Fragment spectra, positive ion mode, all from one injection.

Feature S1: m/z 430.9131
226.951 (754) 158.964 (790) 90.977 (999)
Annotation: Reads as salt cluster ion (C6H6O12Na7+). It comes off at 0.6 min.

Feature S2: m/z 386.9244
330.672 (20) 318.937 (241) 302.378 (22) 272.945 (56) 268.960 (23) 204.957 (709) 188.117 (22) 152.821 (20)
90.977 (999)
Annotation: Likely inorganic or metal-containing ion. It comes off at 0.6 min.

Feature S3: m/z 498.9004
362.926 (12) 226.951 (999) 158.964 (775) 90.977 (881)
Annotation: Reads as salt cluster ion (C7H3O10F6Na6+). It comes off at 0.6 min.

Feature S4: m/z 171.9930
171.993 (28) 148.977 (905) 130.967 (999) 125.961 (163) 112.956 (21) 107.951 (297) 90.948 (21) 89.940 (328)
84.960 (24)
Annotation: Likely inorganic or metal-containing ion. It comes off at 1.4 min.

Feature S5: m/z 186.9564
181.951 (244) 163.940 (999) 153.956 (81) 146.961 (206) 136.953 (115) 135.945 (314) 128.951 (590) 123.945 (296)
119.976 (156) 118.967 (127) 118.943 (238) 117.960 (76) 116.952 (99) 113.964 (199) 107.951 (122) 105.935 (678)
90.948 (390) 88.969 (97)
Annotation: Likely inorganic or metal-containing ion. It comes off at 1.8 min.

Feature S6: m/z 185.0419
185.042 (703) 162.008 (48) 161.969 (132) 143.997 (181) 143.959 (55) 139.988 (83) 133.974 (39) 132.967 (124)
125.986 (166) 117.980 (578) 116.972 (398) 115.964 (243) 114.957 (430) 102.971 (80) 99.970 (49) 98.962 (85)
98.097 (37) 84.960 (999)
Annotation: Likely inorganic or metal-containing ion. It comes off at 0.8 min.

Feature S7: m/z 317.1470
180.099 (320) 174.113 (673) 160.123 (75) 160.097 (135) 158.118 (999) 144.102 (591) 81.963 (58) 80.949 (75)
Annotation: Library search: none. Tentative formulas, best first: C10H26N2O7P+ (score 0.13, explains 69%). It comes off at 0.7 min.

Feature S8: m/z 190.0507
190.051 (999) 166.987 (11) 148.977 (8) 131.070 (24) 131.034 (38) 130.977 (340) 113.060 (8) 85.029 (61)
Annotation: Tentative composition C5H13NNaO3S+. It comes off at 0.6 min.
Ranked candidates for C5H13NO3S [M+Na]+: trimethyl(2-sulfoethyl)azanium, C[N+](C)(C)CCS(=O)(=O)[O-]: 25%; 2-(propylamino)ethanesulfonic acid, CCCNCCS(=O)(=O)O: 5%; none of these: 70%
Peak formulas, by exact mass: 85.029 = C4H5O2+; 130.977 = C2H4NaO3S+ (loss of C3H9N); 190.051 = precursor

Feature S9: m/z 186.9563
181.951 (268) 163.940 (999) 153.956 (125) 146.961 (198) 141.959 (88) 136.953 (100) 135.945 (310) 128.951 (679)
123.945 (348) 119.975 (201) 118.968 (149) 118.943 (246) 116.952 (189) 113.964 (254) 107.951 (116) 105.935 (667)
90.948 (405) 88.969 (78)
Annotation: Likely inorganic or metal-containing ion. It comes off at 1.3 min.

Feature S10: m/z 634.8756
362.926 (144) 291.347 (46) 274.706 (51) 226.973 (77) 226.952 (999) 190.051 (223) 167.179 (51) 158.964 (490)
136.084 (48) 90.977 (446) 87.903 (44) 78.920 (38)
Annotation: Likely inorganic or metal-containing ion. It comes off at 0.6 min.

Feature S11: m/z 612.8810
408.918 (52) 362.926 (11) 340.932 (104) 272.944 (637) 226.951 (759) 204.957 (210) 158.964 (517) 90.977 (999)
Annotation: Likely inorganic or metal-containing ion. It comes off at 0.6 min.

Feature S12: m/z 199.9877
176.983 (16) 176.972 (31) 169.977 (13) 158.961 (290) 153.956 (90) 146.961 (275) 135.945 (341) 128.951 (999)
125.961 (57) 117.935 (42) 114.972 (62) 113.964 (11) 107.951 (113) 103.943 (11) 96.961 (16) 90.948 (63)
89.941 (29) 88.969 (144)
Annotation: Likely inorganic or metal-containing ion. It comes off at 1.6 min.

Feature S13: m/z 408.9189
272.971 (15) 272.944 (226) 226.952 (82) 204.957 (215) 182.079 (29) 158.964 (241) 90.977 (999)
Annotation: Likely inorganic or metal-containing ion. It comes off at 0.6 min.

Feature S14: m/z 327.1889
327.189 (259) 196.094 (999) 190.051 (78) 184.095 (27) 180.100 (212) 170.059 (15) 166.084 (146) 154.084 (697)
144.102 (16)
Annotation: Tentative composition C14H28N2NaO5+. It comes off at 0.6 min.
Peak formulas, by exact mass: 154.084 = C6H13NNaO2+; 166.084 = C7H13NNaO2+; 180.100 = C8H15NNaO2+; 196.094 = C8H15NNaO3+; 327.189 = precursor

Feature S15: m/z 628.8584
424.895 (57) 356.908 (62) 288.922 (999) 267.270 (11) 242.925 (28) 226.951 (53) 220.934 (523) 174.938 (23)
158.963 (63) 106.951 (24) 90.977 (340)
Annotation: Likely inorganic or metal-containing ion. It comes off at 0.6 min.

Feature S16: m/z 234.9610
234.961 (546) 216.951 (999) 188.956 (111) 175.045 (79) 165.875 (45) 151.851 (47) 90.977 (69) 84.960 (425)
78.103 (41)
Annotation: Likely inorganic or metal-containing ion. It comes off at 0.5 min.

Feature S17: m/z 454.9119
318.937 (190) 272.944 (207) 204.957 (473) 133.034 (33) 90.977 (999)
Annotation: Likely inorganic or metal-containing ion. It comes off at 0.6 min.

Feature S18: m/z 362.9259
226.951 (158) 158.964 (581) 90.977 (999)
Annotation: Reads as salt cluster ion (C5H5O10Na6+). It comes off at 0.6 min.

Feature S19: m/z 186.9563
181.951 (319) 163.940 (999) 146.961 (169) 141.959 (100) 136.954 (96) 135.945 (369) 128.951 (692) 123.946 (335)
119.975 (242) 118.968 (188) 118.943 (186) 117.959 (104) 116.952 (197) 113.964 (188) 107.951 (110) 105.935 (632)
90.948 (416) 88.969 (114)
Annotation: Likely inorganic or metal-containing ion. It comes off at 0.9 min.

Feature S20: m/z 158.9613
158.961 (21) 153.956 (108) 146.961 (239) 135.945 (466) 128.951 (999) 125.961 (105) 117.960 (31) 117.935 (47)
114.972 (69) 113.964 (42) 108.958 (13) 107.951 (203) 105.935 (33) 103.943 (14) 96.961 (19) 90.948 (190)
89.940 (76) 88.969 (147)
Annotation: Likely inorganic or metal-containing ion. It comes off at 0.9 min.

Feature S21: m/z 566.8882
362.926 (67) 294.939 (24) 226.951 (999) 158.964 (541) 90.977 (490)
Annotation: Likely inorganic or metal-containing ion. It comes off at 0.6 min.

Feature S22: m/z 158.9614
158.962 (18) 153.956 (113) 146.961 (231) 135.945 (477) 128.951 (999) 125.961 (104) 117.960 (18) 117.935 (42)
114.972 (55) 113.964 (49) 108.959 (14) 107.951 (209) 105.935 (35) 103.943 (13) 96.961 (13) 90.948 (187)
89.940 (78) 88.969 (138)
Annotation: Likely inorganic or metal-containing ion. It comes off at 1.3 min.

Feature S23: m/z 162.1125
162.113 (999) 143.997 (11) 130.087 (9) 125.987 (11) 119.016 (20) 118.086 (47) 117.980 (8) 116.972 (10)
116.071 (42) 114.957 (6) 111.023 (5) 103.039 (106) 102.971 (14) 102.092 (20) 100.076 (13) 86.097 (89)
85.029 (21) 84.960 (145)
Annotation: The ion is C7H16NO3+. It comes off at 0.7 min.
Peak formulas, by exact mass: 85.029 = C4H5O2+ (loss of C3H11NO); 86.097 = C5H12N+ (loss of C2H4O3); 100.076 = C5H10NO+ (loss of C2H6O2); 102.092 = C5H12NO+ (loss of C2H4O2); 103.039 = C4H7O3+ (loss of C3H9N); 116.071 = C5H10NO2+ (loss of C2H6O); 118.086 = C5H12NO2+ (loss of C2H4O); 130.087 = C6H12NO2+ (loss of CH4O); 162.113 = precursor

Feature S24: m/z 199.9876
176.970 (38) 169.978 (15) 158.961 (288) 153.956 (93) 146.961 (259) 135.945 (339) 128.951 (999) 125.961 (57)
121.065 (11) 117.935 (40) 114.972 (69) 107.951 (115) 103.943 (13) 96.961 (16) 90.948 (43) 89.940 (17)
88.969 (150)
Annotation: Likely inorganic or metal-containing ion. It comes off at 1.1 min.

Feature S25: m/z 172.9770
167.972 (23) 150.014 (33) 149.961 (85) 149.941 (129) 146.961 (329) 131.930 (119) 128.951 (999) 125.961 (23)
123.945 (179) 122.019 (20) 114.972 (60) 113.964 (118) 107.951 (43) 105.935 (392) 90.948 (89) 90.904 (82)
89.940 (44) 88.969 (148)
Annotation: Likely inorganic or metal-containing ion. It comes off at 0.8 min.

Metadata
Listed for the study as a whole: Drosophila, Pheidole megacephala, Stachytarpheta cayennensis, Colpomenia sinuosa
Mass spectrometer: Q Exactive
Method: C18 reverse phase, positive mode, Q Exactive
Material: insect
Extract: methanol-water (4:1)
Latitude and longitude as deposited: 21.64 N, 158.07 W
Title: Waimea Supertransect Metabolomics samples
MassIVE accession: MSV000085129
